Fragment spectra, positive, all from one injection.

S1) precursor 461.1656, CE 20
267.1227 | 1000 <C14H19O5+>; 285.0733 | 697; 249.1122 | 450 <C14H17O4+>; 285.1329 | 144 <C14H21O6+>; 285.1108 | 70;
207.1017 | 62 <C12H15O3+>; 133.0858 | 62 <C6H13O3+>; 257.0699 | 58; 211.0611 | 52 <C10H11O5+>; 231.1015 | 51 <C14H15O3+>;
89.0599 | 48 <C4H9O2+>; 73.0997 | 45; 436.4723 | 42; 401.0890 | 42
Assignment: Tentative composition C20H29O12+.

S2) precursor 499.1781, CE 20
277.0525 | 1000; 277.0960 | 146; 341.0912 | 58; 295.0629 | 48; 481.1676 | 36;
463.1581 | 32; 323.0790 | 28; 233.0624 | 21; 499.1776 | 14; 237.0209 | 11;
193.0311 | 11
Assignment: Tentative formulas, best first: C21H32N4O6PS+ (100% of fragment height).

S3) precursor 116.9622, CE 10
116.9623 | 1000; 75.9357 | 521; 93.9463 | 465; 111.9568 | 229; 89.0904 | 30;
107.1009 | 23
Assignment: Likely inorganic or metal-containing ion.

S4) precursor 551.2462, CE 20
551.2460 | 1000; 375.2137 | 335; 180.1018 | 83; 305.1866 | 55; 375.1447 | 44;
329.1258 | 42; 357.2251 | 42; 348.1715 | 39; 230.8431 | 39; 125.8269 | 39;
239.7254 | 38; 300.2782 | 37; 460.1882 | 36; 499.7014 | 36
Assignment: Tentative composition C26H40NaO11+. A better scan would help confirm this.

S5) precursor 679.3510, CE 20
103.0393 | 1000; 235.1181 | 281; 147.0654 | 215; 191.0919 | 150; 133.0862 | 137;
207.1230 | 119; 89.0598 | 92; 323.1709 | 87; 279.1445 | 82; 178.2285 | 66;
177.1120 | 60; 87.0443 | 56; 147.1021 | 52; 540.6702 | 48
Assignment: Low-mass fragments fit 147.1021 C7H15O3+, 147.0654 C6H11O4+, 133.0862 C6H13O3+, 103.0393 C4H7O3+, 89.0598 C4H9O2+, 87.0443 C4H7O2+.

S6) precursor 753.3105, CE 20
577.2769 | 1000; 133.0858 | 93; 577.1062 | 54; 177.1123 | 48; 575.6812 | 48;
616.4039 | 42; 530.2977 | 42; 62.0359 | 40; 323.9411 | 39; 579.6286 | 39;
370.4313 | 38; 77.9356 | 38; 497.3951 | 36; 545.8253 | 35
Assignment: Losses from the precursor: C6H8O6 to 577.2769. Low-mass fragments fit 133.0858 C6H13O3+.

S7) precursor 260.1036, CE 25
260.1033 | 1000 <C13H14N3O3+ (precursor)>; 216.1137 | 427 <C12H14N3O+>; 188.1188 | 300 <C11H14N3+>; 109.0764 | 217 <C6H9N2+>; 96.0686 | 142;
148.0604 | 84; 195.9587 | 62; 130.0500 | 59 <C5H8NO3+>; 108.0445 | 50 <C6H6NO+>; 84.9598 | 49;
237.0809 | 47; 172.9425 | 46; 200.9923 | 45; 237.9081 | 45
Assignment: Ion C13H14N3O3+, likely [M+H]+ of C13H13N3O3; structure open.

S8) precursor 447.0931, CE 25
271.0605 | 1000 <C15H11O5+>; 162.1128 | 100; 85.0285 | 58 <C4H5O2+>; 271.0955 | 48; 141.0185 | 47 <C6H5O4+>;
269.0908 | 29; 271.1515 | 25; 231.0689 | 25; 149.0237 | 24; 71.0857 | 22;
113.0234 | 20; 255.0691 | 19; 85.1013 | 19; 247.1444 | 19
Assignment: Ion C21H19O11+, likely [M+H]+ of C21H18O11; structure open.
Candidates for C21H18O11 [M+H]+, with the chance of each: O=C(O)C1OC(Oc2cc(O)c3c(=O)c(-c4ccc(O)cc4)coc3c2)C(O)C(O)C1O 5%; baicalin, O=C(O)C1OC(Oc2cc3oc(-c4ccccc4)cc(=O)c3c(O)c2O)C(O)C(O)C1O 5%; O=C(O)C1OC(Oc2ccc(-c3coc4cc(O)cc(O)c4c3=O)cc2)C(O)C(O)C1O 4%; apigenin-7-O-glucuronide, O=C(O)C1OC(Oc2cc(O)c3c(=O)cc(-c4ccc(O)cc4)oc3c2)C(O)C(O)C1O 3%; none of these 83%

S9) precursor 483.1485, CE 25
307.1162 | 1000 <C14H20NaO6+>; 483.1484 | 372 <C20H28NaO12+ (precursor)>; 465.1378 | 196 <C20H26NaO11+>; 307.1898 | 58; 363.1126 | 53;
176.0708 | 37; 374.0666 | 36; 307.1516 | 30; 114.0662 | 29; 160.1444 | 29;
261.1046 | 29; 172.8190 | 25; 74.9298 | 25; 384.2925 | 24
Assignment: Composition C20H28NaO12+; not identified further. A better scan would help confirm this.

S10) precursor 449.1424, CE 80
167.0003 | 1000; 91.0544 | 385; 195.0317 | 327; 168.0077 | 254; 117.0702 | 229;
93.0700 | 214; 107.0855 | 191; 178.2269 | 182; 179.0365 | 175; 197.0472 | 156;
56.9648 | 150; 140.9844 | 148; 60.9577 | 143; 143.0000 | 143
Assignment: Tentative composition C20H26NaO10+. Another ion of the same compound would help confirm this. Much of the strong signal is not assigned to this ion.

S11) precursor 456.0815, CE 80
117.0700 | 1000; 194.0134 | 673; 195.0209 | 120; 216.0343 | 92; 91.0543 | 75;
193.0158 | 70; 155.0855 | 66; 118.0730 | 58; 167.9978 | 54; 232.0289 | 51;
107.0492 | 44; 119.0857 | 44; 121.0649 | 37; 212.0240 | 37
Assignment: Low-mass fragments fit 155.0855 C12H11+, 117.0700 C9H9+, 91.0543 C7H7+.

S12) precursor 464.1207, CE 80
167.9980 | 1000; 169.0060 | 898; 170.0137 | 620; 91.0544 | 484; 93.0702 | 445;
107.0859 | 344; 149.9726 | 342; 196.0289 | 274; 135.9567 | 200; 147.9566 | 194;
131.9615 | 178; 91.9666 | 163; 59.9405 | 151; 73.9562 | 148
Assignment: Tentative composition C21H22NO11+. Another ion of the same compound would help confirm this. Much of the strong signal is not assigned to this ion.

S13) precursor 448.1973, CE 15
448.1969 | 1000 <C23H30NO8+ (precursor)>; 272.1648 | 379 <C17H22NO2+>; 272.1298 | 5
Assignment: Ion C23H30NO8+, likely [M+H]+ of C23H29NO8; structure open.
Candidates for C23H29NO8 [M+H]+, with the chance of each: CNCCC(Oc1ccc(OC2OC(C(=O)O)C(O)C(O)C2O)cc1C)c1ccccc1 26%; CN1CCC23CCCCC2C1C(=O)c1ccc(OC2OC(C(=O)O)C(O)C(O)C2O)cc13 4%; none of these 70%

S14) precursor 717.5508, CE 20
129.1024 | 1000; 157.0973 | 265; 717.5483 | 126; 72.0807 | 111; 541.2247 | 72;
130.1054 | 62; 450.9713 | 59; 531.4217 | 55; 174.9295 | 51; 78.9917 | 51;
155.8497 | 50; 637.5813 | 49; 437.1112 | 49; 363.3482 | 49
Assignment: Low-mass fragments fit 157.0973 C7H13N2O2+, 129.1024 C6H13N2O+, 72.0807 C4H10N+.

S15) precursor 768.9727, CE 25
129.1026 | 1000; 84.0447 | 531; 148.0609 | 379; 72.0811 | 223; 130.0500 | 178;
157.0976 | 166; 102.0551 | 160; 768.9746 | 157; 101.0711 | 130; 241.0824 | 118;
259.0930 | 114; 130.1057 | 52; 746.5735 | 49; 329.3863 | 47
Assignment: Low-mass fragments fit 157.0976 C7H13N2O2+, 148.0609 C5H10NO4+, 130.0500 C5H8NO3+, 129.1026 C6H13N2O+, 102.0551 C4H8NO2+, 101.0711 C4H9N2O+, 84.0447 C4H6NO+, 72.0811 C4H10N+. Possible markers: 84.0447 (glutamate or glutamine fragment).

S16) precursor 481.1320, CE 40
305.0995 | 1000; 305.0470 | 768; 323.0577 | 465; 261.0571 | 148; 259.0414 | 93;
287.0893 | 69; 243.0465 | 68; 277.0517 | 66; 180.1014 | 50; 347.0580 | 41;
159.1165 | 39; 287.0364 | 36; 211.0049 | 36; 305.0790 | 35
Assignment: Composition C20H26NaO12+; not identified further. Another ion of the same compound would help confirm this.

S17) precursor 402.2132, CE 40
159.1172 | 1000 <C12H15+>; 177.1279 | 694 <C12H17O+>; 163.0758 | 616 <C10H11O2+>; 205.1227 | 604 <C13H17O2+>; 226.0868 | 460;
85.0287 | 288 <C4H5O2+>; 135.0554 | 137; 151.0756 | 108 <C9H11O2+>; 97.0285 | 104 <C5H5O2+>; 198.0917 | 103 <C13H12NO+>;
178.0324 | 91; 222.0744 | 87; 117.0698 | 82 <C9H9+>; 127.0392 | 77 <C6H7O3+>
Assignment: Tentative composition C19H32NO8+.

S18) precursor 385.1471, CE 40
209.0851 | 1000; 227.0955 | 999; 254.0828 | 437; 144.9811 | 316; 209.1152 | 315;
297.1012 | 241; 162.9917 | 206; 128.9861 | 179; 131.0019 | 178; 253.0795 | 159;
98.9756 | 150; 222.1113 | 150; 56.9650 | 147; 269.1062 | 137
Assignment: Composition C16H26NaO9+; not identified further. A better scan would help confirm this. Much of the strong signal is not assigned to this ion.

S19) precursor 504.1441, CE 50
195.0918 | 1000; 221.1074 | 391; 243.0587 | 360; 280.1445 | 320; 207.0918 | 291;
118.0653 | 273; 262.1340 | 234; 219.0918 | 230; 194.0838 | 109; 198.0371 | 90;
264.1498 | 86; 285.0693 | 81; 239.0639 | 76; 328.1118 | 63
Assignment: Tentative formulas, best first: C23H26N3O8S+ (97% of fragment height). Low-mass fragments fit 118.0653 C8H8N+.

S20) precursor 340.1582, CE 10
340.1580 | 1000 <C17H26NO4S+ (precursor)>; 137.0422 | 11 <C8H9S+>; 233.0809 | 8 <C13H13O4+>; 299.0582 | 7
Assignment: Composition C17H26NO4S+; not identified further. A better scan would help confirm this.
Candidates for C17H26NO4S [M]+, with the chance of each: CSC(CC(=O)OC(CC(=O)O)C[N+](C)(C)C)c1ccccc1 (in silico) 13%; none of these 87%

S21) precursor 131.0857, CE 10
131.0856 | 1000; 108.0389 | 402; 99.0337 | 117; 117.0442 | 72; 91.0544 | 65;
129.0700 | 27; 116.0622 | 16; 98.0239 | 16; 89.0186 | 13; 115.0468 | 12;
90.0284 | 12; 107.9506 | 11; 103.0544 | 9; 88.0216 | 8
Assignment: Composition C10H11+; not identified further. May be an in-source fragment.

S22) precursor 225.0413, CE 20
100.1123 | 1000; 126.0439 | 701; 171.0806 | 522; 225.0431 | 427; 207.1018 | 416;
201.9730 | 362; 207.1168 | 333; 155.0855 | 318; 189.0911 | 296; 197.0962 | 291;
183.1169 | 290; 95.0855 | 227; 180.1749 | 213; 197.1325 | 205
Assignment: Not annotated.

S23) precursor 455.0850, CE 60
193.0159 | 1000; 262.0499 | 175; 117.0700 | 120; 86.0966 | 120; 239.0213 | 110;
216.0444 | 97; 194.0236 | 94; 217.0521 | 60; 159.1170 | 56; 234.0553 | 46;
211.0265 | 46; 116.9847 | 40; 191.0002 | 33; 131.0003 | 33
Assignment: Tentative formulas, best first: C18H20N2O10P+ (97% of fragment height). Low-mass fragments fit 159.1170 C12H15+, 117.0700 C9H9+, 86.0966 C5H12N+.

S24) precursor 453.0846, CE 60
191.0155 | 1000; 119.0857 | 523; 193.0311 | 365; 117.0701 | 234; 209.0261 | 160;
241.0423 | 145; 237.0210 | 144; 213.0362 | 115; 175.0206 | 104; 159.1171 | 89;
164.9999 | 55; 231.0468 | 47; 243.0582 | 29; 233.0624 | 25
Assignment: Tentative formulas, best first: C14H22N4O9PS+ (98% of fragment height). Low-mass fragments fit 159.1171 C12H15+, 119.0857 C9H11+, 117.0701 C9H9+.

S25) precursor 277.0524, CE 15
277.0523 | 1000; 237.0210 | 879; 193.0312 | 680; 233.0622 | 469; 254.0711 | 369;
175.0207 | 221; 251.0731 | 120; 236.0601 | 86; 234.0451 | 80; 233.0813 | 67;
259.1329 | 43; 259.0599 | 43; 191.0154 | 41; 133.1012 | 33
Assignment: Probably not a sample metabolite as such: iron adduct ion, FeC13H17O3+. A better scan would help confirm this.

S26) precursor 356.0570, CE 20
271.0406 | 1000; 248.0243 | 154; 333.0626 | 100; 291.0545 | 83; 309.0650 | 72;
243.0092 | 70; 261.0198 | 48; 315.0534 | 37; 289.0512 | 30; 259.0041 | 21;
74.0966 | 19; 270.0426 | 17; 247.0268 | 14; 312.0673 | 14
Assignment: Tentative formulas, best first: C15H16Cl2N3O3+ (81% of fragment height).

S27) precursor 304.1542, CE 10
304.1543 | 1000 <C17H22NO4+ (precursor)>; 203.0701 | 133 <C12H11O3+>; 204.0734 | 10; 280.8678 | 6
Assignment: Tentative composition C17H22NO4+.

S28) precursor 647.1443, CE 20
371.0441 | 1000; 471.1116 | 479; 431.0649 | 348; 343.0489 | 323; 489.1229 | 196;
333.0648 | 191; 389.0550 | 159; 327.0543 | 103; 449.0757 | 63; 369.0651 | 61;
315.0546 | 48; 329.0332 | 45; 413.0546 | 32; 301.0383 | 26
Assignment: Tentative formulas, best first: C30H31O14S+ (100% of fragment height). The first would be C30H30O14S as [M+H]+. Under C30H31O14S+: fragment formulas: 489.1229 C24H25O9S+, 471.1116 C24H23O8S+, 449.0757 C17H21O12S+, 431.0649 C17H19O11S+, 389.0550 C15H17O10S+, 371.0441 C15H15O9S+, 369.0651 C16H17O8S+, 343.0489 C14H15O8S+, 333.0648 C13H17O8S+, 329.0332 C13H13O8S+, 327.0543 C14H15O7S+, 315.0546 C13H15O7S+. Losses from the precursor: C6H8O6 to 471.1116.

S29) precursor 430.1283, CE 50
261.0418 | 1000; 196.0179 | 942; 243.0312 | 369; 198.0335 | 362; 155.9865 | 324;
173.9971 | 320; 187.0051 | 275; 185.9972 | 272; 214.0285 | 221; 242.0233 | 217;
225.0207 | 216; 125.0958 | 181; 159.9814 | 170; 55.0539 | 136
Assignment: Tentative formulas, best first: C17H24N3O8S+ (96% of fragment height). The first would be C17H23N3O8S as [M+H]+. Under C17H24N3O8S+: fragments: 242.0233 C8H8N3O4S+, 196.0179 C7H6N3O2S+, 185.9972 C5H4N3O3S+, 173.9971 C4H4N3O3S+, 159.9814 C3H2N3O3S+, 155.9865 C4H2N3O2S+, 125.0958 C8H13O+, 55.0539 C4H7+.

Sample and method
Species named by the depositors: Homo sapiens
Project: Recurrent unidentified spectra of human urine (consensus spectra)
